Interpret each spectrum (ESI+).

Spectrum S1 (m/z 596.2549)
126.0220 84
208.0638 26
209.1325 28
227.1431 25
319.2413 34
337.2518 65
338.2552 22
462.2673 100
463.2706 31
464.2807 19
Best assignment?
Tentatively 3-Sulfocholyltaurine, CC(CCC(=O)NCCS(=O)(=O)O)C1CCC2C3C(O)CC4CC(OS(=O)(=O)O)CCC4(C)C3CC(O)C12C or a related isomer (C26H45NO10S2, [M+H]+). Class: Steroids and steroid derivatives. Elutes at 306 s.
Peaks: 126.0220 = C2H8NO3S+ | 208.0638 = C7H14NO4S+ | 209.1325 = C16H17+ | 227.1431 = C16H19O+ | 319.2413 = C24H31+ | 337.2518 = C24H33O+ | 462.2673 = C22H40NO9+ (loss of C4H6OS2)
Structure candidates for C26H45NO10S2 [M+H]+, most likely first: 3-Sulfocholyltaurine, CC(CCC(=O)NCCS(=O)(=O)O)C1CCC2C3C(O)CC4CC(OS(=O)(=O)O)CCC4(C)C3CC(O)C12C, p=17% | CC(CCC(=O)NCCS(=O)(=O)O)C1CCC2C3C(OS(=O)(=O)O)CC4CC(O)CCC4(C)C3CC(O)C12C, p=9% | CC(CCC(=O)NCCS(=O)(=O)O)C1CCC2C3C(OS(=O)(=O)O)C(O)C4CC(O)CCC4(C)C3CCC12C, p=5% | not listed, p=69%

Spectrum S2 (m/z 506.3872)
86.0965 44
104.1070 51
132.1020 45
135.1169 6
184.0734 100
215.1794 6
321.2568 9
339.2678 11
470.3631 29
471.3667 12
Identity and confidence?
By mass alone: 135.1169 C10H15+, 104.1070 C5H14NO+, 86.0965 C5H12N+. Possible markers: 104.1070 (choline). No formula scored well. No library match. Elutes at 306 s.

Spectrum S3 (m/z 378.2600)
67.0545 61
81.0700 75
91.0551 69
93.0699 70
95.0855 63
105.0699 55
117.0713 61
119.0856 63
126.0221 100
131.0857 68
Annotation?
Composition C22H36NO4+; not identified further. Elutes at 307 s.
Peaks: 67.0545 = C5H7+ | 81.0700 = C6H9+ | 91.0551 = C7H7+ | 93.0699 = C7H9+ | 95.0855 = C7H11+ | 105.0699 = C8H9+ | 119.0856 = C9H11+ | 131.0857 = C10H11+

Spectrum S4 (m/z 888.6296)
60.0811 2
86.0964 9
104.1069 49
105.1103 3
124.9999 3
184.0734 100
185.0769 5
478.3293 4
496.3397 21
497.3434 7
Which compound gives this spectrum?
Ion C48H91NO11P+, likely [M+H]+ of C48H90NO11P; structure open. Elutes at 309 s.
Peaks: 86.0964 = C5H12N+ | 104.1069 = C5H14NO+ | 184.0734 = C5H15NO4P+ | 496.3397 = C24H51NO7P+
Structure candidates for C48H90NO11P [M+H]+, most likely first: CCCCCCCCCCCCCCCCCCCC(=O)OCC(COP(=O)([O-])OCC[N+](C)(C)C)OC(=O)CCCCCCC1C(O)CC(=O)C1C=CC(O)CCCCC, p=4% | CCCCCCCCCCCCCCCCCCCC(=O)OC(COC(=O)CCCCCCC1C(O)CC(=O)C1C=CC(O)CCCCC)COP(=O)([O-])OCC[N+](C)(C)C, p=4% | CCCCCCCCCCCCCCCC(=O)OCC(COP(=O)([O-])OCC[N+](C)(C)C)OC(=O)CCCCCCCCCCC1C(=O)CC(O)C1C=CC(O)CCCCC (in silico), p=3% | not listed, p=89%

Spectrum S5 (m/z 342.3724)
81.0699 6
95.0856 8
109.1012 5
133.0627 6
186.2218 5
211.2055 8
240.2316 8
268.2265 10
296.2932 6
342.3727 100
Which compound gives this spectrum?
Tentative composition C22H48NO+. This spectrum alone may not be enough to confirm it. Elutes at 310 s.

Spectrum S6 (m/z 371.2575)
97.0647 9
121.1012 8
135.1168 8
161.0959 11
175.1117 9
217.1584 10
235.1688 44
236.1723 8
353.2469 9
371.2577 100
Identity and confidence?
Likely 3-oxochola-4,6-dien-24-oate, CC(CCC(=O)O)C1CCC2C3C=CC4=CC(=O)CCC4(C)C3CCC12C (C24H34O3, [M+H]+). Class: Steroids and steroid derivatives. Elutes at 314 s.
Peaks: 97.0647 = C6H9O+ | 121.1012 = C9H13+ | 135.1168 = C10H15+ | 161.0959 = C11H13O+ | 175.1117 = C12H15O+ (loss of C12H20O2) | 217.1584 = C15H21O+ (loss of C9H14O2) | 235.1688 = C15H23O2+ (loss of C9H12O) | 353.2469 = C24H33O2+ (loss of H2O) | 371.2577 = precursor
Structure candidates for C24H34O3 [M+H]+, most likely first: 3-oxochola-4,6-dien-24-oate, CC(CCC(=O)O)C1CCC2C3C=CC4=CC(=O)CCC4(C)C3CCC12C, p=86% | C=CCC1CC2=CC(=O)CCC2(C)C2CCC3(C)C(CC(=O)O)CCC3C12, p=3% | not listed, p=11%

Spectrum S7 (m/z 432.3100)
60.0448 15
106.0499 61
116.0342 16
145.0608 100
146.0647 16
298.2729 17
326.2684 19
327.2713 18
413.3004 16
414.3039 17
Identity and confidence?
By mass alone: 116.0342 C4H6NO3+, 106.0499 C3H8NO3+, 60.0448 C2H6NO+. No formula scored well. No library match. Elutes at 314 s.

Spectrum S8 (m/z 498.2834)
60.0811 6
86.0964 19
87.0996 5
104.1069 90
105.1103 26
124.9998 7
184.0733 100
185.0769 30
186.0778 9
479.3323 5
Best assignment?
By mass alone: 104.1069 C5H14NO+, 86.0964 C5H12N+, 60.0811 C3H10N+. Possible markers: 104.1069 (choline). No formula scored well. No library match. Elutes at 316 s.

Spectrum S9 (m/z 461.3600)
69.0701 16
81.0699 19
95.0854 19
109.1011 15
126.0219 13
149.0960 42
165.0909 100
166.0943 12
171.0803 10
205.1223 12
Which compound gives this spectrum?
Ion C29H49O4+, likely [M+H]+ of C29H48O4; structure open. Class: Prenol lipids. Elutes at 317 s.
Peaks: 69.0701 = C5H9+ | 81.0699 = C6H9+ | 95.0854 = C7H11+ | 109.1011 = C8H13+ | 149.0960 = C10H13O+ | 165.0909 = C10H13O2+ | 171.0803 = C12H11O+ | 205.1223 = C13H17O2+
Structure candidates for C29H48O4 [M+H]+, most likely first: 13'-carboxy-alpha-tocopherol, Cc1c(C)c2c(c(C)c1O)CCC(C)(CCCC(C)CCCC(C)CCCC(C)C(=O)O)O2, p=25% | CC(=CCCC(C)(O)CCc1c(C)c(O)c(C)c(C)c1O)CCC=C(C)CCCC(C)(C)O, p=4% | not listed, p=71%

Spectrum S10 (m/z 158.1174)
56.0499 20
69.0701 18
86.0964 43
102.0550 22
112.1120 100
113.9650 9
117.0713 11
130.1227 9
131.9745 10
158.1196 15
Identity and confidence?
Ion C8H16NO2+, likely [M+H]+ of C8H15NO2; structure open. Elutes at 317 s.
Peaks: 56.0499 = C3H6N+ (loss of C5H10O2) | 69.0701 = C5H9+ (loss of C3H7NO2) | 86.0964 = C5H12N+ (loss of C3H4O2) | 102.0550 = C4H8NO2+ (loss of C4H8) | 112.1120 = C7H14N+ (loss of CH2O2) | 130.1227 = C7H16NO+ (loss of CO)
Structure candidates for C8H15NO2 [M+H]+, most likely first: 2-methyl-4-(2-methylpropyl)-1,3-oxazolidin-5-one, CC(C)CC1NC(C)OC1=O, p=9% | 2-(ethenylamino)-4-methylpentanoic acid, C=CNC(CC(C)C)C(=O)O, p=5% | not listed, p=86%

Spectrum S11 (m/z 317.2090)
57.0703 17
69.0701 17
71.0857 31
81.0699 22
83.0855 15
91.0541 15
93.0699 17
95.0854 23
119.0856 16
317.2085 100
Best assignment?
Ion C18H30NaO3+, likely [M+Na]+ of C18H30O3; structure open. Elutes at 318 s.
Peaks: 57.0703 = C4H9+ | 69.0701 = C5H9+ | 71.0857 = C5H11+ | 81.0699 = C6H9+ | 83.0855 = C6H11+ | 91.0541 = C7H7+ | 93.0699 = C7H9+ | 95.0854 = C7H11+ | 119.0856 = C9H11+ (loss of C9H19NaO3) | 317.2085 = precursor

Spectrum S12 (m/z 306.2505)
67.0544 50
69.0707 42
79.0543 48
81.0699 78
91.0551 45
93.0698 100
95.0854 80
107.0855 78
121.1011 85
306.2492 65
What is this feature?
By mass alone: 95.0854 C7H11+, 93.0698 C7H9+, 91.0551 C7H7+, 81.0699 C6H9+, 79.0543 C6H7+, 69.0707 C5H9+, 67.0544 C5H7+. Possible markers: 91.0551 (benzyl or tropylium). No formula scored well. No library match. Elutes at 318 s.

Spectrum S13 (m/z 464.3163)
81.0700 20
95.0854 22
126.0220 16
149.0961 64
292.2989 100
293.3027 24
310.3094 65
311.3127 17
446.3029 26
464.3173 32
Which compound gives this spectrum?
Probably LPE O-18:2, C23H46NO6P, as [M+H]+. Elutes at 319 s.
Peaks: 81.0700 = C6H9+ | 95.0854 = C7H11+ | 149.0961 = C10H13O+ | 292.2989 = C20H38N+ (loss of C3H9O6P) | 310.3094 = C20H40NO+ (loss of C3H7O5P) | 446.3029 = C23H45NO5P+ (loss of H2O) | 464.3173 = precursor

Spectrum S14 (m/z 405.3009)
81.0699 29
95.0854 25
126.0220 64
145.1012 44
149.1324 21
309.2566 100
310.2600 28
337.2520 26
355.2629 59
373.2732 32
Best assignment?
Likely methyl (3alpha)-3-hydroxy-12-oxocholan-24-oate, COC(=O)CCC(C)C1CCC2C3CCC4CC(O)CCC4(C)C3CC(=O)C12C or a close isomer (C25H40O4, [M+H]+). Class: Steroids and steroid derivatives. Elutes at 319 s.
Peaks: 81.0699 = C6H9+ | 95.0854 = C7H11+ | 145.1012 = C11H13+ | 149.1324 = C11H17+ | 309.2566 = C23H33+ (loss of C2H8O4) | 337.2520 = C24H33O+ (loss of CH8O3) | 355.2629 = C24H35O2+ (loss of CH6O2) | 373.2732 = C24H37O3+ (loss of CH4O)
Structure candidates for C25H40O4 [M+H]+, most likely first: methyl (3alpha)-3-hydroxy-12-oxocholan-24-oate, COC(=O)CCC(C)C1CCC2C3CCC4CC(O)CCC4(C)C3CC(=O)C12C, p=19% | COC(=O)CCC(C)C1CCC2C3CCC4CCCCC4(C)C3C(O)C(=O)C12C, p=5% | COC1CCC2(C)C(CCC3C2CC(=O)C2(C)C(C(C)CCC(=O)O)CCC32)C1, p=5% | not listed, p=71%

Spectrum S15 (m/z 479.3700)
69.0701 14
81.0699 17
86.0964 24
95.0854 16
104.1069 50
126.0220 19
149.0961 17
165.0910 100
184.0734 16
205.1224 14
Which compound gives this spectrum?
By mass alone: 104.1069 C5H14NO+, 95.0854 C7H11+, 86.0964 C5H12N+, 81.0699 C6H9+, 69.0701 C5H9+. Possible markers: 104.1069 (choline). No formula scored well. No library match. Elutes at 319 s.

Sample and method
Sample origin: Mus musculus
MS platform: Q Exactive
Preparation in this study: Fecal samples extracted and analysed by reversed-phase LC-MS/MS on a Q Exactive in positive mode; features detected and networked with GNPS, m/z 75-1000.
Medium: high-fat diet
Genotype: Ldlr knockout
Health: healthy
Material: feces
Time: age 12.5 weeks
Treatment: air (control)
Method: RPLC positive mode Q Exactive
Project: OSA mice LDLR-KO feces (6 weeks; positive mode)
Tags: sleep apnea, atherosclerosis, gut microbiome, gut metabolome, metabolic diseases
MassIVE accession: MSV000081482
